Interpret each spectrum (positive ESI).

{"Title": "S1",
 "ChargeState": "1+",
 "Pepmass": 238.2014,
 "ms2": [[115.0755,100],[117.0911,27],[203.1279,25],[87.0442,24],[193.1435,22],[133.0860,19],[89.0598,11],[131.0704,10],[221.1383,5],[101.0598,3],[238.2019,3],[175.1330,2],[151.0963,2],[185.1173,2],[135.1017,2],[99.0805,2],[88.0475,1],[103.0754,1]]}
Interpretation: C11H28NO4+; most likely C11H24O4 as [M+NH4]+. No structure assigned. A better scan would help confirm this. Confidence 0.76. Retention time: 3.3 min.
Peak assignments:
m/z 87.0442 C4H7O2+ (C7H21NO2 lost)
m/z 89.0598 C4H9O2+ (C7H19NO2 lost)
m/z 115.0755 C6H11O2+ (C5H17NO2 lost)
m/z 117.0911 C6H13O2+ (C5H15NO2 lost)
m/z 193.1435 C9H21O4+ (C2H7N lost)
m/z 238.2019 C11H28NO4+ (precursor)

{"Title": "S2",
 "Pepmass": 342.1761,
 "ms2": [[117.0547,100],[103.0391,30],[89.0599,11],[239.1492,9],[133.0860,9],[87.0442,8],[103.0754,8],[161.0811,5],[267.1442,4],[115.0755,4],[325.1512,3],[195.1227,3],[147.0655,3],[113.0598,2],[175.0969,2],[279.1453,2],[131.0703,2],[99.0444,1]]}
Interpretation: [M+NH4]+ of C13H24O9; best candidate, uncertain: COC(=O)COCCOCCOCCOCCOCC(=O)O. Class: Carboxylic acids and derivatives. Confidence 0.58. Retention time: 3.8 min.
Possible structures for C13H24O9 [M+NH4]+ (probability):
COC(=O)COCCOCCOCCOCCOCC(=O)O, p=58%
not listed, p=42%
Peak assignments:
m/z 87.0442 C4H7O2+
m/z 89.0599 C4H9O2+
m/z 103.0391 C4H7O3+
m/z 103.0754 C5H11O2+
m/z 115.0755 C6H11O2+
m/z 117.0547 C5H9O3+
m/z 133.0860 C6H13O3+
m/z 161.0811 C7H13O4+ (C6H15NO5 lost)
m/z 239.1492 C10H23O6+ (C3H5NO3 lost)
m/z 267.1442 C11H23O7+ (C2H5NO2 lost)

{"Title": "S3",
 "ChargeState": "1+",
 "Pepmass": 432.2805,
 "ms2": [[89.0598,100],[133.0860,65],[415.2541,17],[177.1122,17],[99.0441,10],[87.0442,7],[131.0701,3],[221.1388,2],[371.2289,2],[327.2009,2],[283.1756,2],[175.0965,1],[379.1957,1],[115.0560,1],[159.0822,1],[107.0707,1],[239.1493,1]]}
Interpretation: [M+NH4]+ of C18H38O10, probably Nonaethylene glycol, OCCOCCOCCOCCOCCOCCOCCOCCOCCO. Class: Organooxygen compounds. Confidence 0.88. Retention time: 3.7 min.
Possible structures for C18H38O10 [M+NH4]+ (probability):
Nonaethylene glycol, OCCOCCOCCOCCOCCOCCOCCOCCOCCO, p=88%
not listed, p=12%
Peak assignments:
m/z 87.0442 C4H7O2+
m/z 89.0598 C4H9O2+ from *CCOCCO
m/z 99.0441 C5H7O2+
m/z 133.0860 C6H13O3+ from *CCOCCOCCO
m/z 177.1122 C8H17O4+ from *CCOCCOCCOCCO
m/z 415.2541 C18H39O10+ (NH3 lost)

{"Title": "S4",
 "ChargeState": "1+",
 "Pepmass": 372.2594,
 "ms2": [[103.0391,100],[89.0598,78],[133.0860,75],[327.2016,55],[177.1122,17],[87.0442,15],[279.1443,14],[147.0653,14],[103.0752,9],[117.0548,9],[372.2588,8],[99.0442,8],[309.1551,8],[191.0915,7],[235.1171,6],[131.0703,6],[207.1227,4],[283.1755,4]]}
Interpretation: C16H38NO8+; most likely C16H34O8 as [M+NH4]+. No structure assigned. Confidence 0.83. Retention time: 3.2 min.
Possible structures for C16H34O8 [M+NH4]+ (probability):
CCOCCOCCOCCOCCOCCOCCOCCO, p=13%
not listed, p=87%
Peak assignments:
m/z 87.0442 C4H7O2+
m/z 89.0598 C4H9O2+
m/z 99.0442 C5H7O2+
m/z 103.0391 C4H7O3+
m/z 103.0752 C5H11O2+
m/z 117.0548 C5H9O3+
m/z 131.0703 C6H11O3+
m/z 133.0860 C6H13O3+
m/z 147.0653 C6H11O4+
m/z 177.1122 C8H17O4+ (C8H21NO4 lost)
m/z 191.0915 C8H15O5+ (C8H23NO3 lost)
m/z 283.1755 C12H27O7+ (C4H11NO lost)
m/z 327.2016 C14H31O8+ (C2H7N lost)
m/z 372.2588 C16H38NO8+ (precursor)

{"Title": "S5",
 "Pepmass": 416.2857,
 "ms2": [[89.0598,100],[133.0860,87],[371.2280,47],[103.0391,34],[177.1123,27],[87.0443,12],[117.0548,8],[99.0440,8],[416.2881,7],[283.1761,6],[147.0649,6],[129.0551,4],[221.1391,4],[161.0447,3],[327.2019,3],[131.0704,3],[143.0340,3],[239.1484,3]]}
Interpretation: C18H42NO9+; most likely C18H38O9 as [M+NH4]+. No structure assigned. Confidence 0.81. Retention time: 3.5 min.
Possible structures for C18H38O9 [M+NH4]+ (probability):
3,6,9,12,15,18,21,24-octaoxahexacosan-1-ol, CCOCCOCCOCCOCCOCCOCCOCCOCCO, p=41%
not listed, p=59%
Peak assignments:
m/z 87.0443 C4H7O2+
m/z 89.0598 C4H9O2+
m/z 99.0440 C5H7O2+
m/z 103.0391 C4H7O3+
m/z 117.0548 C5H9O3+
m/z 133.0860 C6H13O3+
m/z 147.0649 C6H11O4+
m/z 177.1123 C8H17O4+
m/z 283.1761 C12H27O7+ (C6H15NO2 lost)
m/z 371.2280 C16H35O9+ (C2H7N lost)
m/z 416.2881 C18H42NO9+ (precursor)

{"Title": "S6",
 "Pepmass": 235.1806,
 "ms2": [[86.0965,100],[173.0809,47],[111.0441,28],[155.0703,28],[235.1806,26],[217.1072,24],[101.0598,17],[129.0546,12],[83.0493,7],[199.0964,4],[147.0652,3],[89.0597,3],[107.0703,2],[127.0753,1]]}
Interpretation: C14H23N2O+; most likely C14H22N2O as [M+H]+. No structure assigned. Some main peaks are unassigned, so the spectrum may be mixed. Retention time: 3.6 min.

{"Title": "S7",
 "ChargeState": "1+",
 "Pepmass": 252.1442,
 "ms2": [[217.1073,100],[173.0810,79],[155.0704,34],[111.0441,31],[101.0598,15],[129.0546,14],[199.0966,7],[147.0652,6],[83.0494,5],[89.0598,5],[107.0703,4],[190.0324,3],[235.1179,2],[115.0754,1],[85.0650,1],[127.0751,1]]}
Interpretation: [M+NH4]+ of C10H18O6; a weak lead is 6-[2-(2-hydroxyethoxy)ethoxy]-6-oxohexanoic acid, O=C(O)CCCCC(=O)OCCOCCO or something close to it. Confidence 0.52. Retention time: 3.5 min.
Possible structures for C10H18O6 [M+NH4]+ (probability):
6-[2-(2-hydroxyethoxy)ethoxy]-6-oxohexanoic acid, O=C(O)CCCCC(=O)OCCOCCO, p=41%
bis(2-hydroxyethyl) hexanedioate, O=C(CCCCC(=O)OCCO)OCCO, p=22%
bis(2-hydroxyethyl) 3-methylpentanedioate, CC(CC(=O)OCCO)CC(=O)OCCO, p=4%
not listed, p=33%
Peak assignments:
m/z 83.0494 C5H7O+ (C5H15NO5 lost)
m/z 89.0598 C4H9O2+ (C6H13NO4 lost)
m/z 101.0598 C5H9O2+ (C5H13NO4 lost)
m/z 107.0703 C4H11O3+ (C6H11NO3 lost)
m/z 111.0441 C6H7O2+ (C4H15NO4 lost)
m/z 129.0546 C6H9O3+ (C4H13NO3 lost)
m/z 147.0652 C6H11O4+ (C4H11NO2 lost)
m/z 155.0704 C8H11O3+ (C2H11NO3 lost)
m/z 173.0810 C8H13O4+ (C2H9NO2 lost)
m/z 199.0966 C10H15O4+ (2 H2O + NH3 lost)
m/z 217.1073 C10H17O5+ (H2O + NH3 lost)

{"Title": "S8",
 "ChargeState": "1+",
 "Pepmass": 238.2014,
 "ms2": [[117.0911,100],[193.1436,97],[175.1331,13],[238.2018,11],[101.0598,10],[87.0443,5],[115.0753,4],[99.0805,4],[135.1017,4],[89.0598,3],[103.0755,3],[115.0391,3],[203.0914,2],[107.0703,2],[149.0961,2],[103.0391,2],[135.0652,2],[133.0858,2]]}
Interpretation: Tentative composition C11H28NO4+. Class: Organooxygen compounds. Confidence 0.67. Retention time: 3.4 min.
Possible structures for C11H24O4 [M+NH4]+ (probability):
1-[1-(1-ethoxypropan-2-yloxy)propan-2-yloxy]propan-2-ol, CCOCC(C)OCC(C)OCC(C)O, p=13%
3-[3-(3-ethoxypropoxy)propoxy]propan-1-ol, CCOCCCOCCCOCCCO, p=5%
not listed, p=82%
Peak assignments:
m/z 87.0443 C4H7O2+ (C7H21NO2 lost)
m/z 99.0805 C6H11O+ (C5H17NO3 lost)
m/z 101.0598 C5H9O2+ (C6H19NO2 lost)
m/z 115.0753 C6H11O2+ (C5H17NO2 lost)
m/z 117.0911 C6H13O2+ (C5H15NO2 lost)
m/z 135.1017 C6H15O3+ (C5H13NO lost)
m/z 175.1331 C9H19O3+ (C2H9NO lost)
m/z 193.1436 C9H21O4+ (C2H7N lost)
m/z 238.2018 C11H28NO4+ (precursor)

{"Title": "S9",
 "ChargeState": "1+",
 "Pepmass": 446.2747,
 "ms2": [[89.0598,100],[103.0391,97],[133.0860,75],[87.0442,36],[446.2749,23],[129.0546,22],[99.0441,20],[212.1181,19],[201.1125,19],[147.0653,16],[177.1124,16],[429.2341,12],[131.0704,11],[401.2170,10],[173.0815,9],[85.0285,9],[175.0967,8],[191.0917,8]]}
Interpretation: Tentative composition C22H40NO8+. A better scan would help confirm this. Confidence 0.71. Retention time: 3.7 min.
Peak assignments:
m/z 85.0285 C4H5O2+
m/z 87.0442 C4H7O2+
m/z 89.0598 C4H9O2+
m/z 99.0441 C5H7O2+
m/z 103.0391 C4H7O3+
m/z 129.0546 C6H9O3+
m/z 131.0704 C6H11O3+
m/z 133.0860 C6H13O3+
m/z 147.0653 C6H11O4+
m/z 173.0815 C8H13O4+
m/z 175.0967 C8H15O4+
m/z 177.1124 C8H17O4+
m/z 191.0917 C8H15O5+
m/z 201.1125 C10H17O4+
m/z 401.2170 C20H33O8+ (C2H7N lost)
m/z 446.2749 C22H40NO8+ (precursor)

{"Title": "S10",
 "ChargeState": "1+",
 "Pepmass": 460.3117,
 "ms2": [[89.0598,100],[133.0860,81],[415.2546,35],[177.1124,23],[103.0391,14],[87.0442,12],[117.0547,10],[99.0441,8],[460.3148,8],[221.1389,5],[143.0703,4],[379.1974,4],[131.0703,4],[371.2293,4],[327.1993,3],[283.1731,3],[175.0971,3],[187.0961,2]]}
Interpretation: C20H46NO10+; most likely C20H42O10 as [M+NH4]+. No structure assigned. Class: Organooxygen compounds. Confidence 0.88. Retention time: 3.7 min.
Possible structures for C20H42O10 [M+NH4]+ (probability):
PEG-10EO, CCOCCOCCOCCOCCOCCOCCOCCOCCOCCO, p=54%
not listed, p=46%
Peak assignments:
m/z 87.0442 C4H7O2+
m/z 89.0598 C4H9O2+
m/z 99.0441 C5H7O2+
m/z 103.0391 C4H7O3+
m/z 117.0547 C5H9O3+
m/z 133.0860 C6H13O3+
m/z 143.0703 C7H11O3+
m/z 177.1124 C8H17O4+
m/z 221.1389 C10H21O5+
m/z 415.2546 C18H39O10+ (C2H7N lost)
m/z 460.3148 C20H46NO10+ (precursor)

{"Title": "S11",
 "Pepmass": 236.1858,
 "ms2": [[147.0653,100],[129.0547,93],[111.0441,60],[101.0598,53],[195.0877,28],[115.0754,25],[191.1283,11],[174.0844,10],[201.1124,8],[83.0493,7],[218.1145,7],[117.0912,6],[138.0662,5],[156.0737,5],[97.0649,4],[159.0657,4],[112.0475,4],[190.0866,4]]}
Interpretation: The ion is C11H26NO4+. A better scan would help confirm this. Confidence 0.91. Retention time: 3.3 min.
Peak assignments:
m/z 83.0493 C5H7O+ (C6H19NO3 lost)
m/z 97.0649 C6H9O+ (C5H17NO3 lost)
m/z 101.0598 C5H9O2+ (C6H17NO2 lost)
m/z 111.0441 C6H7O2+ (C5H19NO2 lost)
m/z 115.0754 C6H11O2+ (C5H15NO2 lost)
m/z 117.0912 C6H13O2+ (C5H13NO2 lost)
m/z 129.0547 C6H9O3+ (C5H17NO lost)
m/z 191.1283 C9H19O4+ (C2H7N lost)

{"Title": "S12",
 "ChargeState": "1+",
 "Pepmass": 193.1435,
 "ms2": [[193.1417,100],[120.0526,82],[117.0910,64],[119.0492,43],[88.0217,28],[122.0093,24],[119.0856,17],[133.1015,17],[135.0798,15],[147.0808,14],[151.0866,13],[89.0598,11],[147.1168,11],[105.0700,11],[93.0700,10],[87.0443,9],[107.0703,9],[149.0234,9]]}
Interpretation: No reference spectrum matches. Formula: undetermined. By mass alone: 117.0910 C6H13O2+, 107.0703 C4H11O3+, 89.0598 C4H9O2+. Retention time: 3.7 min.

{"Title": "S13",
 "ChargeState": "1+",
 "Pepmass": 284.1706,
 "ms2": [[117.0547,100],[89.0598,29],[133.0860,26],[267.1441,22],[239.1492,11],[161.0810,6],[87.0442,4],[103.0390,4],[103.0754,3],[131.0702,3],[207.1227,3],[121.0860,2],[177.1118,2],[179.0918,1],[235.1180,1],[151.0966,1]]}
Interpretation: [M+NH4]+ of C11H22O7; best candidate, uncertain: COC(=O)COCCOCCOCCOCCO. Class: Carboxylic acids and derivatives. Confidence 0.69. Retention time: 3.3 min.
Possible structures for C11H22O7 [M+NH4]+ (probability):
COC(=O)COCCOCCOCCOCCO, p=69%
not listed, p=31%
Peak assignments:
m/z 87.0442 C4H7O2+ (C7H19NO5 lost)
m/z 89.0598 C4H9O2+ (C7H17NO5 lost)
m/z 117.0547 C5H9O3+ (C6H17NO4 lost)
m/z 133.0860 C6H13O3+ (C5H13NO4 lost)
m/z 239.1492 C10H23O6+ (CH3NO lost)
m/z 267.1441 C11H23O7+ (NH3 lost)

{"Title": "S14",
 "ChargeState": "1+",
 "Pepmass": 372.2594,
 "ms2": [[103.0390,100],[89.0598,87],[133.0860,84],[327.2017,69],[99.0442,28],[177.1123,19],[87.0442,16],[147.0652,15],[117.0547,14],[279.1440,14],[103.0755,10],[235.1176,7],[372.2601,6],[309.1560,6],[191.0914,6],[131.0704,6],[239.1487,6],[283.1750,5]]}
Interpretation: C16H38NO8+; most likely C16H34O8 as [M+NH4]+. No structure assigned. Confidence 0.83. Retention time: 3.4 min.
Possible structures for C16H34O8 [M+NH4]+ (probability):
CCOCCOCCOCCOCCOCCOCCOCCO, p=13%
not listed, p=87%
Peak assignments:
m/z 87.0442 C4H7O2+
m/z 89.0598 C4H9O2+
m/z 99.0442 C5H7O2+
m/z 103.0390 C4H7O3+
m/z 103.0755 C5H11O2+
m/z 117.0547 C5H9O3+
m/z 131.0704 C6H11O3+
m/z 133.0860 C6H13O3+
m/z 147.0652 C6H11O4+
m/z 177.1123 C8H17O4+ (C8H21NO4 lost)
m/z 191.0914 C8H15O5+ (C8H23NO3 lost)
m/z 239.1487 C10H23O6+ (C6H15NO2 lost)
m/z 283.1750 C12H27O7+ (C4H11NO lost)
m/z 327.2017 C14H31O8+ (C2H7N lost)
m/z 372.2601 C16H38NO8+ (precursor)

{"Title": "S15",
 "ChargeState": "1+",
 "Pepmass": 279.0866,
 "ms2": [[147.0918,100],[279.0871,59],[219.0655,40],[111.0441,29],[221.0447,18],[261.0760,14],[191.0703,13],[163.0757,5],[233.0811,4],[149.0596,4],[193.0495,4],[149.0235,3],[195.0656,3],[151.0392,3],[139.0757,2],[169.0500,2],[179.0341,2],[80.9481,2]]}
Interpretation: Tentative composition C14H15O6+. Confidence 0.75. Retention time: 3.2 min.
Peak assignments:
m/z 111.0441 C6H7O2+ (C8H8O4 lost)
m/z 163.0757 C10H11O2+ (C4H4O4 lost)
m/z 191.0703 C11H11O3+ (C3H4O3 lost)
m/z 219.0655 C12H11O4+ (C2H4O2 lost)
m/z 221.0447 C11H9O5+ (C3H6O lost)
m/z 233.0811 C13H13O4+ (CH2O2 lost)
m/z 261.0760 C14H13O5+ (H2O lost)
m/z 279.0871 C14H15O6+ (precursor)

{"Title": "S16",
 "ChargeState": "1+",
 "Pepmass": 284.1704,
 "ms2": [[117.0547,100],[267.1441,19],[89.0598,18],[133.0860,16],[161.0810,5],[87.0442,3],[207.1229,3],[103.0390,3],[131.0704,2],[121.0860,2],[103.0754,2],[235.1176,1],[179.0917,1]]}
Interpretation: [M+NH4]+ of C11H22O7; best candidate, uncertain: COC(=O)COCCOCCOCCOCCO. Class: Carboxylic acids and derivatives. Confidence 0.69. Retention time: 3.4 min.
Possible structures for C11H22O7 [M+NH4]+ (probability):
COC(=O)COCCOCCOCCOCCO, p=69%
not listed, p=31%
Peak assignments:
m/z 89.0598 C4H9O2+ (C7H17NO5 lost)
m/z 117.0547 C5H9O3+ (C6H17NO4 lost)
m/z 133.0860 C6H13O3+ (C5H13NO4 lost)
m/z 267.1441 C11H23O7+ (NH3 lost)

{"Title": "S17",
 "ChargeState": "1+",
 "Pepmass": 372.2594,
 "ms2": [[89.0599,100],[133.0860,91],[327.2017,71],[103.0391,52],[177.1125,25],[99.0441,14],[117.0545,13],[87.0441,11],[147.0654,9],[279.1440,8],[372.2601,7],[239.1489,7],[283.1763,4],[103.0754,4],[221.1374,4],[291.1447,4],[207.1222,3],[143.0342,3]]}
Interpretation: C16H38NO8+; most likely C16H34O8 as [M+NH4]+. No structure assigned. Confidence 0.82. Retention time: 3.0 min.
Possible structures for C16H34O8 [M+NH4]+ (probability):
CCOCCOCCOCCOCCOCCOCCOCCO, p=13%
not listed, p=87%
Peak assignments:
m/z 87.0441 C4H7O2+
m/z 89.0599 C4H9O2+
m/z 99.0441 C5H7O2+
m/z 103.0391 C4H7O3+
m/z 117.0545 C5H9O3+
m/z 133.0860 C6H13O3+
m/z 147.0654 C6H11O4+
m/z 177.1125 C8H17O4+ (C8H21NO4 lost)
m/z 239.1489 C10H23O6+ (C6H15NO2 lost)
m/z 283.1763 C12H27O7+ (C4H11NO lost)
m/z 327.2017 C14H31O8+ (C2H7N lost)
m/z 372.2601 C16H38NO8+ (precursor)

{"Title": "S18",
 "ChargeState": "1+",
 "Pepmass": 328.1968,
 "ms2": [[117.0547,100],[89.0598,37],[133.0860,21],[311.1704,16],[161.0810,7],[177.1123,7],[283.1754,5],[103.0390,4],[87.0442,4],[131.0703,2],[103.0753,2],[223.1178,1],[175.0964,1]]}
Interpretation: [M+NH4]+ of C13H26O8, probably COC(=O)COCCOCCOCCOCCOCCO. Class: Carboxylic acids and derivatives. Confidence 0.73. Retention time: 3.7 min.
Possible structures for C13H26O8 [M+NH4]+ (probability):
COC(=O)COCCOCCOCCOCCOCCO, p=73%
not listed, p=27%
Peak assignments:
m/z 89.0598 C4H9O2+ from *CCOCCO
m/z 117.0547 C5H9O3+
m/z 133.0860 C6H13O3+ from *CCOCCOCCO
m/z 161.0810 C7H13O4+ (C6H17NO4 lost)
m/z 177.1123 C8H17O4+ from *CCOCCOCCOCCO
m/z 283.1754 C12H27O7+ (CH3NO lost)
m/z 311.1704 C13H27O8+ (NH3 lost)

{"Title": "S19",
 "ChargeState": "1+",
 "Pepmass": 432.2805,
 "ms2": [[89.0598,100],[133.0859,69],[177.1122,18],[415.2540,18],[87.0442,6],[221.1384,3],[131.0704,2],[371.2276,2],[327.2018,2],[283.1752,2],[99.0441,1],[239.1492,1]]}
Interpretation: [M+NH4]+ of C18H38O10, probably Nonaethylene glycol, OCCOCCOCCOCCOCCOCCOCCOCCOCCO. Confidence 0.88. Retention time: 3.7 min.
Possible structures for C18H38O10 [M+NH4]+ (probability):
Nonaethylene glycol, OCCOCCOCCOCCOCCOCCOCCOCCOCCO, p=88%
not listed, p=12%
Peak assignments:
m/z 87.0442 C4H7O2+
m/z 89.0598 C4H9O2+ from *CCOCCO
m/z 133.0859 C6H13O3+ from *CCOCCOCCO
m/z 177.1122 C8H17O4+ from *CCOCCOCCOCCO
m/z 415.2540 C18H39O10+ (NH3 lost)

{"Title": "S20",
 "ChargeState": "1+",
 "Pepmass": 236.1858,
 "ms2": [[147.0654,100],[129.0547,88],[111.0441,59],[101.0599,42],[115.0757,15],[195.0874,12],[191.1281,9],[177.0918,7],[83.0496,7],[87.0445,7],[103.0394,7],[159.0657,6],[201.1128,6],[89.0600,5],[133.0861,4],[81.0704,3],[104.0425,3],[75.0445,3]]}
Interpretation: The ion is C11H26NO4+. A better scan would help confirm this. Confidence 0.94. Retention time: 3.2 min.
Peak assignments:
m/z 83.0496 C5H7O+ (C6H19NO3 lost)
m/z 87.0445 C4H7O2+ (C7H19NO2 lost)
m/z 89.0600 C4H9O2+ (C7H17NO2 lost)
m/z 101.0599 C5H9O2+ (C6H17NO2 lost)
m/z 103.0394 C4H7O3+ (C7H19NO lost)
m/z 111.0441 C6H7O2+ (C5H19NO2 lost)
m/z 115.0757 C6H11O2+ (C5H15NO2 lost)
m/z 129.0547 C6H9O3+ (C5H17NO lost)
m/z 191.1281 C9H19O4+ (C2H7N lost)

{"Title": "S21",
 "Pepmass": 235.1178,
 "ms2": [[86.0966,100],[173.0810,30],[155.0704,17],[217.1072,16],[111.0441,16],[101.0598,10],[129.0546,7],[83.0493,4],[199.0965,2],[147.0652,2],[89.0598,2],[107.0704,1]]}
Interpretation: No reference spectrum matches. Formula: undetermined. Losses from the precursor: H2O to 217.1072. By mass alone: 173.0810 C8H13O4+, 129.0546 C6H9O3+, 101.0598 C5H9O2+, 86.0966 C5H12N+. Often a marker: 86.0966 (leucine or isoleucine immonium); isomers are possible. Retention time: 3.5 min.

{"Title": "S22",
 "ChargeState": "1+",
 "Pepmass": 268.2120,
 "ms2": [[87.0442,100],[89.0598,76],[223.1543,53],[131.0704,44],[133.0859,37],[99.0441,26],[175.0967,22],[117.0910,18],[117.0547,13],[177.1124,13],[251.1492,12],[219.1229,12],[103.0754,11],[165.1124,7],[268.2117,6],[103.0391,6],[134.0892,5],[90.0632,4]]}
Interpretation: C12H30NO5+; most likely C12H26O5 as [M+NH4]+. No structure assigned. Confidence 0.84. Retention time: 3.5 min.
Peak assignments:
m/z 87.0442 C4H7O2+ (C8H23NO3 lost)
m/z 89.0598 C4H9O2+ (C8H21NO3 lost)
m/z 99.0441 C5H7O2+ (C7H23NO3 lost)
m/z 103.0391 C4H7O3+ (C8H23NO2 lost)
m/z 103.0754 C5H11O2+ (C7H19NO3 lost)
m/z 117.0547 C5H9O3+ (C7H21NO2 lost)
m/z 117.0910 C6H13O2+ (C6H17NO3 lost)
m/z 131.0704 C6H11O3+ (C6H19NO2 lost)
m/z 133.0859 C6H13O3+ (C6H17NO2 lost)
m/z 165.1124 C7H17O4+ (C5H13NO lost)
m/z 223.1543 C10H23O5+ (C2H7N lost)
m/z 268.2117 C12H30NO5+ (precursor)

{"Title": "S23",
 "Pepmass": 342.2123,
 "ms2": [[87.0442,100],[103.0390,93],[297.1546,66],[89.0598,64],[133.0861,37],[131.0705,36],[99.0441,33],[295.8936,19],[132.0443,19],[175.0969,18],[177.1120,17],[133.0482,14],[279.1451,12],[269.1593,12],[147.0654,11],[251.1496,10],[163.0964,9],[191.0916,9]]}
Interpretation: [M+NH4]+ of C14H28O8; a weak lead is CCOC(=O)COCCOCCOCCOCCOCCO or something close to it. Confidence 0.51. Retention time: 3.0 min.
Possible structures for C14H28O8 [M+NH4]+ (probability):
CCOC(=O)COCCOCCOCCOCCOCCO, p=42%
not listed, p=58%
Peak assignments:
m/z 87.0442 C4H7O2+
m/z 89.0598 C4H9O2+
m/z 99.0441 C5H7O2+
m/z 103.0390 C4H7O3+
m/z 131.0705 C6H11O3+
m/z 133.0861 C6H13O3+
m/z 147.0654 C6H11O4+ (C8H21NO4 lost)
m/z 163.0964 C7H15O4+ (C7H17NO4 lost)
m/z 175.0969 C8H15O4+ (C6H17NO4 lost)
m/z 177.1120 C8H17O4+ (C6H15NO4 lost)
m/z 251.1496 C11H23O6+ (C3H9NO2 lost)
m/z 269.1593 C11H25O7+ (C3H7NO lost)
m/z 297.1546 C12H25O8+ (C2H7N lost)

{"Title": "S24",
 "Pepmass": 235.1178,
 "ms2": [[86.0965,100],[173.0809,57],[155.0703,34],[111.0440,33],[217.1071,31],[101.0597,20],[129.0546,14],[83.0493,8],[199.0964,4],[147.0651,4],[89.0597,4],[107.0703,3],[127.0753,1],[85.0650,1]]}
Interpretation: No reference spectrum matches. Formula: undetermined. Losses from the precursor: H2O to 217.1071. By mass alone: 173.0809 C8H13O4+, 129.0546 C6H9O3+, 101.0597 C5H9O2+, 86.0965 C5H12N+, 83.0493 C5H7O+. Often a marker: 86.0965 (leucine or isoleucine immonium); isomers are possible. Retention time: 3.6 min.

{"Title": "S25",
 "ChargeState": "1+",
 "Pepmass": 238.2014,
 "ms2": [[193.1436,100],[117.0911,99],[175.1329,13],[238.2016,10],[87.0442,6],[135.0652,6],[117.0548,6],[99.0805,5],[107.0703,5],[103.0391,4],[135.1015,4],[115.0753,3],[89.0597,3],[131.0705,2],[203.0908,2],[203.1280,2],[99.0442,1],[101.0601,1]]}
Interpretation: Tentative composition C11H28NO4+. Class: Organooxygen compounds. Confidence 0.67. Retention time: 3.5 min.
Possible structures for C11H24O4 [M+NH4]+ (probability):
1-[1-(1-ethoxypropan-2-yloxy)propan-2-yloxy]propan-2-ol, CCOCC(C)OCC(C)OCC(C)O, p=13%
3-[3-(3-ethoxypropoxy)propoxy]propan-1-ol, CCOCCCOCCCOCCCO, p=5%
not listed, p=82%
Peak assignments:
m/z 87.0442 C4H7O2+ (C7H21NO2 lost)
m/z 99.0805 C6H11O+ (C5H17NO3 lost)
m/z 103.0391 C4H7O3+ (C7H21NO lost)
m/z 107.0703 C4H11O3+ (C7H17NO lost)
m/z 117.0548 C5H9O3+ (C6H19NO lost)
m/z 117.0911 C6H13O2+ (C5H15NO2 lost)
m/z 175.1329 C9H19O3+ (C2H9NO lost)
m/z 193.1436 C9H21O4+ (C2H7N lost)
m/z 238.2016 C11H28NO4+ (precursor)

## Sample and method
Source given for the study: environmental samples
MS platform: Q Exactive
Study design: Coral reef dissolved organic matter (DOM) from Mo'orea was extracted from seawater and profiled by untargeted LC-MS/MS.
Material: seawater DOM (PPL extract)
Setting: coral reef, Mo'orea
Method: Q Exactive LC-MS/MS, PPL extract
Dataset: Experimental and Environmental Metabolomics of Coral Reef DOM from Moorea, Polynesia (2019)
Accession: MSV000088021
